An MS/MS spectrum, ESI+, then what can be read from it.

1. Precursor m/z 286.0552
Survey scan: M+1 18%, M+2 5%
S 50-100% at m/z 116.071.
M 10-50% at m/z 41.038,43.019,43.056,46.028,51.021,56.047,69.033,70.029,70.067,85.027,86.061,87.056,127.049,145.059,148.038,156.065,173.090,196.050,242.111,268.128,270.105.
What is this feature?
Best ion formula, uncertain: C11H12NO8+. Another ion of the same compound would help confirm this. Elutes at 195 s. CE 20.

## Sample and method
Organism: Homo sapiens
Acquired on: Bruker TIMS tof MS
Study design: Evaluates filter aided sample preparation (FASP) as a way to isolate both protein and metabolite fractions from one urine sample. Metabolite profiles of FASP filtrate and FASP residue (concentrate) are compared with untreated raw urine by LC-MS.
Material: urine
Extract: FASP residue (concentrate)
Sample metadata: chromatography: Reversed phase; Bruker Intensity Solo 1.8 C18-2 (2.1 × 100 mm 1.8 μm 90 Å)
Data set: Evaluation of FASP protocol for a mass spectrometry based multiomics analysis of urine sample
